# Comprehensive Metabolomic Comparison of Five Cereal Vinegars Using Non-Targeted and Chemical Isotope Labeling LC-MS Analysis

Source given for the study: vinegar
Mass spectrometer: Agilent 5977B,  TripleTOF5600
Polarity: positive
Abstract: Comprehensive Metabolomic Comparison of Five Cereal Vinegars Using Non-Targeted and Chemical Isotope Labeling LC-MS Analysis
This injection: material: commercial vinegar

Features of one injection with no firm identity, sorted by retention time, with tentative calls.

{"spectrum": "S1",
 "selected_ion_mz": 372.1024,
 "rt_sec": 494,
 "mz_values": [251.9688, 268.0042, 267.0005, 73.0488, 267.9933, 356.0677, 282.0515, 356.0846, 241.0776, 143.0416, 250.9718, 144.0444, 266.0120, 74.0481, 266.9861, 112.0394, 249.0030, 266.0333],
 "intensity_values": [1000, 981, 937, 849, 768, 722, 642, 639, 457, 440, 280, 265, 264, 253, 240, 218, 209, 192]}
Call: By mass alone: 112.0394 C5H6NO2+.

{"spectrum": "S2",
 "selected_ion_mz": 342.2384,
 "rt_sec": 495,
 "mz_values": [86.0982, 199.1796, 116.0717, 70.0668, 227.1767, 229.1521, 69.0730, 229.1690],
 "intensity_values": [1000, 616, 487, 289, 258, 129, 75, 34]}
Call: Ion formula C17H32N3O4+; adduct and structure open. A better scan would help confirm this. Much of the strong signal is not assigned to this ion.

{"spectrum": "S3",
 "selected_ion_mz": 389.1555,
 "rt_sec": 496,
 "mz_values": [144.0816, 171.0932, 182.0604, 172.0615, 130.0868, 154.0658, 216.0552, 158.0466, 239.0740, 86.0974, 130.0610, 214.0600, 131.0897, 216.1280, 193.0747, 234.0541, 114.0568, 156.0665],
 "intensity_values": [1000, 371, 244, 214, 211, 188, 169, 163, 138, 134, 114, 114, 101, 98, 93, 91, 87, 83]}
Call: By mass alone: 156.0665 C7H10NO3+, 144.0816 C10H10N+, 86.0974 C5H12N+.

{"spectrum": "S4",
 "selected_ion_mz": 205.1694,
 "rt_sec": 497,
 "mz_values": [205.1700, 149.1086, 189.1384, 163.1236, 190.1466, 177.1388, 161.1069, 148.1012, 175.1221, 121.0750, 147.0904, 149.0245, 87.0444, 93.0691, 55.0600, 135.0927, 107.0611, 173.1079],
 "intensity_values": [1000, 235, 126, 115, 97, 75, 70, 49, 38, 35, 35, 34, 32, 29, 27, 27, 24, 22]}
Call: Best ion formula, uncertain: C13H21N2+. This spectrum alone may not be enough to confirm it. Estimated probability 0.82.
Assigned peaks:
- m/z 93.0691 C7H9+
- m/z 107.0611 C6H7N2+ (C7H14 lost)
- m/z 135.0927 C8H11N2+ (C5H10 lost)
- m/z 149.1086 C9H13N2+ (C4H8 lost)
- m/z 161.1069 C10H13N2+ (C3H8 lost)
- m/z 163.1236 C10H15N2+ (C3H6 lost)
- m/z 177.1388 C11H17N2+ (C2H4 lost)
- m/z 189.1384 C12H17N2+ (CH4 lost)
- m/z 190.1466 C12H18N2+•
- m/z 205.1700 C13H21N2+ precursor

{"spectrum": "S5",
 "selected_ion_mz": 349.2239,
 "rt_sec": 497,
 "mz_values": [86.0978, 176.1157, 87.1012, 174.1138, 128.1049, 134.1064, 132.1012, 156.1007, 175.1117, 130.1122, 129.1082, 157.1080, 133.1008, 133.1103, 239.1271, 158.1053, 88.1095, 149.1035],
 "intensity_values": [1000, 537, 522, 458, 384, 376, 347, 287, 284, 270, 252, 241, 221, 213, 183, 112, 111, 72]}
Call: Best ion formula, uncertain: C16H31N2O6+. What was isolated is the M+2 isotope of that ion. Estimated probability 0.84.

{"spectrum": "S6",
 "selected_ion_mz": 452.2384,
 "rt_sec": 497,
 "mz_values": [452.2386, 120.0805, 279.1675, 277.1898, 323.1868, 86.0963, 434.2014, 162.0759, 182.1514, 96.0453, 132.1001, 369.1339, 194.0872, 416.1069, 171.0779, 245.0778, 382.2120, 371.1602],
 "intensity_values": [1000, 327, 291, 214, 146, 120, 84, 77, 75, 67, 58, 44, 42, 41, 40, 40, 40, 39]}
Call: Best ion formula, uncertain: C22H34N3O7+. Estimated probability 0.59.
Assigned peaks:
- m/z 86.0963 C5H12N+
- m/z 96.0453 C5H6NO+
- m/z 120.0805 C8H10N+
- m/z 162.0759 C6H12NO4+
- m/z 171.0779 C7H11N2O3+
- m/z 245.0778 C9H13N2O6+
- m/z 323.1868 C18H27O5+
- m/z 371.1602 C20H23N2O5+ (C2H11NO2 lost)
- m/z 452.2386 C22H34N3O7+ precursor
Ranked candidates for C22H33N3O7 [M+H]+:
- COCCOCCOC(=O)NC(CC(C)C)C(=O)NC(Cc1ccccc1)C(=O)C(N)=O, p=0.09
- CCC(C)C(NC(=O)C(Cc1ccccc1)NC(=O)C(NC(=O)C(C)O)C(C)O)C(=O)O (in silico), p=0.08
- other, p=0.83

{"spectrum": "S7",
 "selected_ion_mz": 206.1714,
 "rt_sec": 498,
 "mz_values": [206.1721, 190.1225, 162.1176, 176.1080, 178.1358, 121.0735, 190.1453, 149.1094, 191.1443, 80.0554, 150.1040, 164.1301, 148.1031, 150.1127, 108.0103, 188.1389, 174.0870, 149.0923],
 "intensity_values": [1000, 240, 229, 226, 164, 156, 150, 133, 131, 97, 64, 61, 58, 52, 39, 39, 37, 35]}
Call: Not annotated.

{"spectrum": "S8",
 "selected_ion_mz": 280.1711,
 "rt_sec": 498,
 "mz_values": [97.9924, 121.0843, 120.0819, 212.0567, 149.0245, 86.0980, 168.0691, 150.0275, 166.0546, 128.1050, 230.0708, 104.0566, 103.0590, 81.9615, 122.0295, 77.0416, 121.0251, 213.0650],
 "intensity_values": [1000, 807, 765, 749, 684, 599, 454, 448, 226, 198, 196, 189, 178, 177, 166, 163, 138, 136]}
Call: By mass alone: 120.0819 C8H10N+. Commonly read as 120.0819 (phenylalanine immonium), though other structures fit.

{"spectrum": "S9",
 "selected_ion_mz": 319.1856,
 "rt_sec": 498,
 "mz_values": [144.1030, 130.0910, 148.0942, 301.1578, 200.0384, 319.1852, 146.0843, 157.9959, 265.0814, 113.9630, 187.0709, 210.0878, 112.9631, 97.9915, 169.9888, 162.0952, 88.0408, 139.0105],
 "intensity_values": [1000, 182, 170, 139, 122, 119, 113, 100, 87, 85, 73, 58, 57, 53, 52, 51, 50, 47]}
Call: Best ion formula, uncertain: C14H27N2O6+. Another ion of the same compound would help confirm this. Estimated probability 0.72.
Assigned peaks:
- m/z 144.1030 C7H14NO2+
- m/z 146.0843 C9H10N2+•
- m/z 187.0709 C7H11N2O4+
- m/z 319.1852 C14H27N2O6+ precursor

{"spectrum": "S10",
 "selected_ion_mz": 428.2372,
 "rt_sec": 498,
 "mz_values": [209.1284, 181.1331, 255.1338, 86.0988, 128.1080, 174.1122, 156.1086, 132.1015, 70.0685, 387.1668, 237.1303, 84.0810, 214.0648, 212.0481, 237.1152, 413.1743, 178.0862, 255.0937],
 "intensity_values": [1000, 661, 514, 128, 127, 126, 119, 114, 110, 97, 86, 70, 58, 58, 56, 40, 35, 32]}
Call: By mass alone: 128.1080 C7H14NO+, 84.0810 C5H10N+.

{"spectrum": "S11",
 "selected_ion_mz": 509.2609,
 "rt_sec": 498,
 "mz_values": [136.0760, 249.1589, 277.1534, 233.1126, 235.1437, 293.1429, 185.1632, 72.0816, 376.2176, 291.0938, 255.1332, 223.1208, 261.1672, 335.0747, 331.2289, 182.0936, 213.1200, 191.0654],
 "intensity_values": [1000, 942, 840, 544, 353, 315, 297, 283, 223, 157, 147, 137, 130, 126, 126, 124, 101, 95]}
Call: Best ion formula, uncertain: C24H37N4O8+. Estimated probability 0.55.
Assigned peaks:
- m/z 72.0816 C4H10N+
- m/z 136.0760 C8H10NO+
- m/z 182.0936 C8H12N3O2+
- m/z 191.0654 C6H11N2O5+
- m/z 213.1200 C5H17N4O5+
- m/z 233.1126 C9H17N2O5+
- m/z 235.1437 C13H19N2O2+
- m/z 249.1589 C14H21N2O2+
- m/z 255.1332 C12H19N2O4+
- m/z 291.0938 C9H15N4O7+
- m/z 331.2289 C21H31O3+
Ranked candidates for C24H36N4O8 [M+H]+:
- CC(C)CC(NC(=O)C(N)Cc1ccc(O)cc1)C(=O)NC(CC(=O)O)C(=O)NC(C(=O)O)C(C)C, p=0.37
- other, p=0.63

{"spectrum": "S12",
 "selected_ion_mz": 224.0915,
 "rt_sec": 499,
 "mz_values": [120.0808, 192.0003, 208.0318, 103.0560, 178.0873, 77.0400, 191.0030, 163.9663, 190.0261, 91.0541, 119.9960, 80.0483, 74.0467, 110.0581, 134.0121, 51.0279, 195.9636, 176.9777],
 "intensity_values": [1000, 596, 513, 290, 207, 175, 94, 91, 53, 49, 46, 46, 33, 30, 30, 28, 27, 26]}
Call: Neutral losses: CH2O2 to 178.0873. By mass alone: 120.0808 C8H10N+. Commonly read as 120.0808 (phenylalanine immonium), though other structures fit.

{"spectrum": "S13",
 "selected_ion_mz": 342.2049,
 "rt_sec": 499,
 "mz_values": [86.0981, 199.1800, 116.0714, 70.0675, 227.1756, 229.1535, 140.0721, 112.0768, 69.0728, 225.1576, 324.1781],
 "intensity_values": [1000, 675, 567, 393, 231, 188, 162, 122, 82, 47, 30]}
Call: By mass alone: 116.0714 C5H10NO2+, 112.0768 C6H10NO+.

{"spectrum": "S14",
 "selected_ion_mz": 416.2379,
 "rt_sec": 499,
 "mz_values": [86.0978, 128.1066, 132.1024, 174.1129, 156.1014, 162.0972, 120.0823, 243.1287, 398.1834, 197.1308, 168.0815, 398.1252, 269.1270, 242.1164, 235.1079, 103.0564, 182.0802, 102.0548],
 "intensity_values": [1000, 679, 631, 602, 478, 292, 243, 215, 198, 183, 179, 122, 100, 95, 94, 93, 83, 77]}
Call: By mass alone: 102.0548 C4H8NO2+, 86.0978 C5H12N+. Commonly read as 86.0978 (leucine or isoleucine immonium), though other structures fit.

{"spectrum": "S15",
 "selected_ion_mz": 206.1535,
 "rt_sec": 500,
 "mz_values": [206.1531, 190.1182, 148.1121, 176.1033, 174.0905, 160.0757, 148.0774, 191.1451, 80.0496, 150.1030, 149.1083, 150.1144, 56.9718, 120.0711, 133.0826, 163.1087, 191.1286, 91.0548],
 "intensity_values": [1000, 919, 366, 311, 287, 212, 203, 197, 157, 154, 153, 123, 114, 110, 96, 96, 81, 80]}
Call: Best ion formula, uncertain: C13H20NO+. Much of the strong signal is not assigned to this ion.

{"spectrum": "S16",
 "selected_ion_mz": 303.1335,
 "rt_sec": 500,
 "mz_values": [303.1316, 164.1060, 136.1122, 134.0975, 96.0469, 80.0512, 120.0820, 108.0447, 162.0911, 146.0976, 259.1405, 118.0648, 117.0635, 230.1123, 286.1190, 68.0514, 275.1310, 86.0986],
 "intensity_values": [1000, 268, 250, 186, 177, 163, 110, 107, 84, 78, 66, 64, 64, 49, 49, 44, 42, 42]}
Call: By mass alone: 146.0976 C10H12N+, 136.1122 C9H14N+, 134.0975 C9H12N+, 120.0820 C8H10N+. Commonly read as 120.0820 (phenylalanine immonium), though other structures fit.

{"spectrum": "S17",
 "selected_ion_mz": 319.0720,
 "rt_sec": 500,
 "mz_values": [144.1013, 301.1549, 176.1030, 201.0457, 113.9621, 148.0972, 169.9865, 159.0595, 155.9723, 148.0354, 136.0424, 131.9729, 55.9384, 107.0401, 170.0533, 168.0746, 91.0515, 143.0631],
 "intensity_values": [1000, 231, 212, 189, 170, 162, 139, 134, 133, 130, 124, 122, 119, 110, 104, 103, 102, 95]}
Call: By mass alone: 148.0972 C6H14NO3+.

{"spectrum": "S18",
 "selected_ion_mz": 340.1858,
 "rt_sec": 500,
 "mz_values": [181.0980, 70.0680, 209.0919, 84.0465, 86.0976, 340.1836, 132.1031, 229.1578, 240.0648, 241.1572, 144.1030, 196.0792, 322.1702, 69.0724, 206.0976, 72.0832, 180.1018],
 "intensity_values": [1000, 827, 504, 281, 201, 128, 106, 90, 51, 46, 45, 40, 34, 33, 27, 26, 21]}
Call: Tentatively CCC(C)C(NC(=O)C1CCC(=O)N1)C(=O)N1CCCC1C(=O)O or a related isomer (C16H25N3O5, [M+H]+). Estimated probability 0.50.
Assigned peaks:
- m/z 86.0976 C5H12N+
- m/z 132.1031 C6H14NO2+
- m/z 144.1030 C7H14NO2+
- m/z 181.0980 C9H13N2O2+
- m/z 209.0919 C10H13N2O3+
- m/z 340.1836 C16H26N3O5+ precursor
Ranked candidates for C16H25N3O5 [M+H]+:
- CCC(C)C(NC(=O)C1CCC(=O)N1)C(=O)N1CCCC1C(=O)O, p=0.06
- CC(C)CC(NC(=O)C1CCCN1C(=O)C1CCC(=O)N1)C(=O)O (in silico), p=0.03
- CCC(C)C(NC(=O)C1CCCN1C(=O)C1CCC(=O)N1)C(=O)O (in silico), p=0.03
- other, p=0.88

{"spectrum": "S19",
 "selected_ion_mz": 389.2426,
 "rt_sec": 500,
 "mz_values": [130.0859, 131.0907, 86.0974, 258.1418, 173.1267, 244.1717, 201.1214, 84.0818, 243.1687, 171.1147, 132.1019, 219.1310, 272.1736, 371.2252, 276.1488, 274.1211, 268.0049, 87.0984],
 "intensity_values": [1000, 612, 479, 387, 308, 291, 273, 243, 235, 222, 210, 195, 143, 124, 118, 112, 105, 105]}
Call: By mass alone: 86.0974 C5H12N+, 84.0818 C5H10N+. Commonly read as 86.0974 (leucine or isoleucine immonium), 84.0818 (lysine or pipecolate immonium), though other structures fit.

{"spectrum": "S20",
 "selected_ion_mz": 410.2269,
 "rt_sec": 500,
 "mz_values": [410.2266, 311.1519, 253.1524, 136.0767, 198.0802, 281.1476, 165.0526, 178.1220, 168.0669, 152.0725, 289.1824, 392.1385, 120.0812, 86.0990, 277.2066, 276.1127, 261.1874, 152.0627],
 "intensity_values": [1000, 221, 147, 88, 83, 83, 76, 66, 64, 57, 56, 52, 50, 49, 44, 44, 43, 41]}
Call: C18H33N3NaO6+; most likely C18H33N3O6 as [M+Na]+. No structure assigned. Another ion of the same compound would help confirm this. Estimated probability 0.85.
Assigned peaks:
- m/z 120.0812 C8H10N+
- m/z 136.0767 C8H10NO+
- m/z 152.0627 C12H8+•
- m/z 165.0526 C7H10NaO3+
- m/z 168.0669 C8H10NO3+
- m/z 198.0802 C12H10N2O+•
- m/z 253.1524 C11H22N2NaO3+
- m/z 261.1874 C17H25O2+
- m/z 281.1476 C12H22N2NaO4+
- m/z 311.1519 C16H23O6+ (C2H10N3Na lost)
- m/z 410.2266 C18H33N3NaO6+ precursor

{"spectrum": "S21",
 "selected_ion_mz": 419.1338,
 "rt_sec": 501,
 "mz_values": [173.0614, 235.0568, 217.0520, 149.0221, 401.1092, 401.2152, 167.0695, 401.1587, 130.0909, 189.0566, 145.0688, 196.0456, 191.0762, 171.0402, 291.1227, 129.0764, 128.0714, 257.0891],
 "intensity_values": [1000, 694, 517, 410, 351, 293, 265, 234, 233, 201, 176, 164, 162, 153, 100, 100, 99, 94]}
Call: Best ion formula, uncertain: C21H23O9+.

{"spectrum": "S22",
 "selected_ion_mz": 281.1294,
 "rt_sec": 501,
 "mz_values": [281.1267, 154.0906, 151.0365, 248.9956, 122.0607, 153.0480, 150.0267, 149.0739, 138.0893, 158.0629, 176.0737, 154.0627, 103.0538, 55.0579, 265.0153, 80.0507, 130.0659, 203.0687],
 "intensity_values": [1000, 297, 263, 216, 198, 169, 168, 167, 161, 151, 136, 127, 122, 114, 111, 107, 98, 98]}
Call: By mass alone: 130.0659 C9H8N+, 80.0507 C5H6N+. Commonly read as 130.0659 (indole methylene), though other structures fit.

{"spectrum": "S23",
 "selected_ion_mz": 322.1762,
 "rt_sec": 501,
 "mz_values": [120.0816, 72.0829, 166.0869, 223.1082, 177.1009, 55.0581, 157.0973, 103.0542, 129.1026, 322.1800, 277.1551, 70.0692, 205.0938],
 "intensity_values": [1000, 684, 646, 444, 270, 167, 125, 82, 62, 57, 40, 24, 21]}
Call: Likely Val-Gly-Phe, CC(C)C(N)C(=O)NCC(=O)NC(Cc1ccccc1)C(=O)O or a close isomer (C16H23N3O4, [M+H]+). Estimated probability 0.71.
Assigned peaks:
- m/z 103.0542 C8H7+
- m/z 120.0816 C8H10N+
- m/z 129.1026 C6H13N2O+
- m/z 157.0973 C7H13N2O2+
- m/z 166.0869 C9H12NO2+
- m/z 223.1082 C11H15N2O3+ (C5H9NO lost)
- m/z 277.1551 C15H21N2O3+ (CH3NO lost)
- m/z 322.1800 C16H24N3O4+ precursor
Ranked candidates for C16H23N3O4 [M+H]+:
- Val-Gly-Phe, CC(C)C(N)C(=O)NCC(=O)NC(Cc1ccccc1)C(=O)O, p=0.71
- other, p=0.29

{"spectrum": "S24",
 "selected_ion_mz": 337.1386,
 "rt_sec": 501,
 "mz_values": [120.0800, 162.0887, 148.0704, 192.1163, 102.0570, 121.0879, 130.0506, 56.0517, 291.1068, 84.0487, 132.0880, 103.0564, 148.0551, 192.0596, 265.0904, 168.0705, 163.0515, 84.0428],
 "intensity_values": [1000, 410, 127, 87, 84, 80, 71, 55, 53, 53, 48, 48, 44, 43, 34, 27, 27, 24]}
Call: Best ion formula, uncertain: C16H21N2O6+. Estimated probability 0.55.
Assigned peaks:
- m/z 120.0800 C8H10N+
- m/z 130.0506 C5H8NO3+
Ranked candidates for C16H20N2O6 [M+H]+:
- CC(=O)NC(Cc1ccccc1)C(=O)NC(CCC(=O)O)C(=O)O, p=0.46
- other, p=0.54

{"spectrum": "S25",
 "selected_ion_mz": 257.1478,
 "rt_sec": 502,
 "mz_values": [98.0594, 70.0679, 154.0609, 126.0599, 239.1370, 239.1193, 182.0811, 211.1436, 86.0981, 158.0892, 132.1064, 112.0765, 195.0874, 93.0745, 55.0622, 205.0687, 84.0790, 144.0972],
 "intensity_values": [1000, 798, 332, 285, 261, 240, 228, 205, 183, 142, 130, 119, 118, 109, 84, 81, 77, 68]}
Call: Best ion formula, uncertain: C10H22N2NaO4+. This spectrum alone may not be enough to confirm it.
